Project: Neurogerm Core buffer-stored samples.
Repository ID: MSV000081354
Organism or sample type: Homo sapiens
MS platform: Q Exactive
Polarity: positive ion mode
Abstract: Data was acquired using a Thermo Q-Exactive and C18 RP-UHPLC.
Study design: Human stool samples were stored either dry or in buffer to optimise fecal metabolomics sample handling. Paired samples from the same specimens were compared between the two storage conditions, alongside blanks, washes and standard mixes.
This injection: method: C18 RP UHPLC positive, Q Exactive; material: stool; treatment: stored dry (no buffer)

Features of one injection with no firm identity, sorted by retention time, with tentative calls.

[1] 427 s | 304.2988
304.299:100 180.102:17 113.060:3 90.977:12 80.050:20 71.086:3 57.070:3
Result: [M]+ of C21H38N; probably Cetylpyridinium, CCCCCCCCCCCCCCCC[n+]1ccccc1 or a near isomer.

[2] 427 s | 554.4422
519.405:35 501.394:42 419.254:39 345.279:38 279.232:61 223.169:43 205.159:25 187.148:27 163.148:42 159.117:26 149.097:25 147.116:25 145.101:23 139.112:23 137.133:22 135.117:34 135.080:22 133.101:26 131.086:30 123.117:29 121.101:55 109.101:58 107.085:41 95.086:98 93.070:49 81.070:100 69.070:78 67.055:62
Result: Precursor loses H2O + NH3 to 519.405. Ion C32H60NO6+, likely [M+NH4]+ of C32H56O6; structure open.

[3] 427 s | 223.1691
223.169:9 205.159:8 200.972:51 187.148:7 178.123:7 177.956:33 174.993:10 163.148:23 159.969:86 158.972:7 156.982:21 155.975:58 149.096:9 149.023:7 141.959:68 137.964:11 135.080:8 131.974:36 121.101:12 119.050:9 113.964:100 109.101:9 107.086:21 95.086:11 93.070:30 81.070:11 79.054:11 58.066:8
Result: Precursor loses C2H4O2 to 163.148. Ion C14H23O2+, likely [M+H]+ of C14H22O2; structure open. Much of the strong signal is not assigned to this ion.

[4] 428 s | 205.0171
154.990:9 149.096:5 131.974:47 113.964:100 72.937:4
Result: Likely inorganic or metal-containing ion.

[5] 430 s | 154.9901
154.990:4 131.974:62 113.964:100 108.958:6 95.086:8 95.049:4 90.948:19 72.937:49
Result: Likely inorganic or metal-containing ion.

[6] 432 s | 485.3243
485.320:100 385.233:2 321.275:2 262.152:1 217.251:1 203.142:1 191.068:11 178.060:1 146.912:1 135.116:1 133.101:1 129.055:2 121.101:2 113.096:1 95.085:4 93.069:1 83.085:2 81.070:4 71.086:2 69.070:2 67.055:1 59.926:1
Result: Small ions: 135.116 C10H15+, 129.055 C6H9O3+, 121.101 C9H13+, 95.085 C7H11+, 83.085 C6H11+, 81.070 C6H9+, 71.086 C5H11+, 69.070 C5H9+. Formula: undetermined. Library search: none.

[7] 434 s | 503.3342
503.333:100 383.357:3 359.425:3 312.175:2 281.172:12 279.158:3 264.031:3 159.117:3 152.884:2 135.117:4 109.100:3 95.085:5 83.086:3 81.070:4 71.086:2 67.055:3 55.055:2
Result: Ion C25H52KO7+, likely [M+K]+ of C25H52O7; structure open. Another ion of the same compound would help confirm this.

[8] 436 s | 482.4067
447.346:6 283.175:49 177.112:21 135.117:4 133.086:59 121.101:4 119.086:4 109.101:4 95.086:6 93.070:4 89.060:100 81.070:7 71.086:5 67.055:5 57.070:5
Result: Peaks explained: 283.175 C12H27O7+, 95.086 C7H11+, 81.070 C6H9+. Ion C25H56NO7+, likely [M+NH4]+ of C25H52O7; structure open.
Candidates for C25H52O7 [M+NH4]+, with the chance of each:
  CCCCCCCCCCCCCOCCOCCOCCOCCOCCOCCO: 0.13
  CCCCCCCCCCCC(C)OCCOCCOCCOCCOCCOCCO (in silico): 0.07
  other: 0.80

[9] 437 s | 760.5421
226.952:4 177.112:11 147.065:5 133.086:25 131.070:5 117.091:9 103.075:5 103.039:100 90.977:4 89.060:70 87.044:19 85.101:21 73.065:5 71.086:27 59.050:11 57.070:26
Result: Tentatively CCCCCCCCCCCCCOCCOCCOCCOCCOCCOCCOCCOCCOCCOCCOCCOCC(=O)O or a related isomer (C37H74O14, [M+NH4]+).
Candidates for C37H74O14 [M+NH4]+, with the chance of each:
  CCCCCCCCCCCCCOCCOCCOCCOCCOCCOCCOCCOCCOCCOCCOCCOCC(=O)O: 0.57
  other: 0.43

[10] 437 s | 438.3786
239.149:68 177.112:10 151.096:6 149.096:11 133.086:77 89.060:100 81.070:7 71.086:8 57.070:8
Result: Ion C23H52NO6+, likely [M+NH4]+ of C23H48O6; structure open.
Candidates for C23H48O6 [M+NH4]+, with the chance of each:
  2-[2-[2-[2-(2-tridecoxyethoxy)ethoxy]ethoxy]ethoxy]ethanol, CCCCCCCCCCCCCOCCOCCOCCOCCOCCO: 0.13
  CCCCCCCCCCCC(C)OCCOCCOCCOCCOCCO (in silico): 0.08
  CCCCCCCC(CCCCC)OCCOCCOCCOCCOCCO: 0.03
  other: 0.76

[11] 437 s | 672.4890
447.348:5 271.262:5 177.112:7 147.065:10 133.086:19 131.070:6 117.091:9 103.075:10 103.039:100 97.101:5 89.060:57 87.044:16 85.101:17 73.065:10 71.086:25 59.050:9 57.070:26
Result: Tentatively CCCCCCCCCCCCCOCCOCCOCCOCCOCCOCCOCCOCCOCCOCC(=O)O or a related isomer (C33H66O12, [M+NH4]+).
Candidates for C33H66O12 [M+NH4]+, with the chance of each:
  CCCCCCCCCCCCCOCCOCCOCCOCCOCCOCCOCCOCCOCCOCC(=O)O: 0.53
  other: 0.47

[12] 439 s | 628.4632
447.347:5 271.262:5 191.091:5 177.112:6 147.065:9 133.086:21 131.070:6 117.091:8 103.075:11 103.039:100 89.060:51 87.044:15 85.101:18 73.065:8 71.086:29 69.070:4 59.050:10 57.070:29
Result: Tentatively CCCCCCCCCCCCCOCCOCCOCCOCCOCCOCCOCCOCCOCC(=O)O or a related isomer (C31H62O11, [M+NH4]+).
Candidates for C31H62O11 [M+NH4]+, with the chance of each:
  CCCCCCCCCCCCCOCCOCCOCCOCCOCCOCCOCCOCCOCC(=O)O: 0.57
  other: 0.43

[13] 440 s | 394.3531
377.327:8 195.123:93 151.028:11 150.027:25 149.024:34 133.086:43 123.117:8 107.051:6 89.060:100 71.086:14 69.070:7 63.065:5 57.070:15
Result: Small ions: 133.086 C6H13O3+, 123.117 C9H15+, 89.060 C4H9O2+, 71.086 C5H11+, 69.070 C5H9+, 57.070 C4H9+. Formula: undetermined. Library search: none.

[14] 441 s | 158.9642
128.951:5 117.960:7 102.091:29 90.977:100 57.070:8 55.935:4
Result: Likely inorganic or metal-containing ion. This scan alone may not settle the call.

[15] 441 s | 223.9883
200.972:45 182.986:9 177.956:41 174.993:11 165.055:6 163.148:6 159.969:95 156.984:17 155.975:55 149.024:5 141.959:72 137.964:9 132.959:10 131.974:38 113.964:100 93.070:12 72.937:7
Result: Likely inorganic or metal-containing ion.

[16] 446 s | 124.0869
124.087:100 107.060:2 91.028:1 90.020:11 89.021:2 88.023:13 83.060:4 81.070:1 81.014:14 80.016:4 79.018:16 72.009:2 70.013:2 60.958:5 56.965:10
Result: Precursor loses NH3 to 107.060. Main product ions: 107.060 C6H7N2+, 83.060 C4H7N2+. Tentative composition C6H10N3+.

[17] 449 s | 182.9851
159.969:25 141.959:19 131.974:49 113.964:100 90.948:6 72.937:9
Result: Likely inorganic or metal-containing ion.

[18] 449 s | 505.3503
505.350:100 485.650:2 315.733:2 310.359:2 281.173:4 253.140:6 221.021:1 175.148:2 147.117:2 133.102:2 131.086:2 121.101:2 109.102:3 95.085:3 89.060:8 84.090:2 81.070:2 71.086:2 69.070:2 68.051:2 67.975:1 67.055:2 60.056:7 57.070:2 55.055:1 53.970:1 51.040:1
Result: Tentative composition C28H50NaO6+. This scan alone may not settle the call.

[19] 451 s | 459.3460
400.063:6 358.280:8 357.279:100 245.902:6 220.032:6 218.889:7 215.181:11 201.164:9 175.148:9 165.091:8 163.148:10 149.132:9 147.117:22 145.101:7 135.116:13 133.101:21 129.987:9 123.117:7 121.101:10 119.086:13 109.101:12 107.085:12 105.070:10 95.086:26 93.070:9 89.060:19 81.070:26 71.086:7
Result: Tentative composition C29H47O4+.
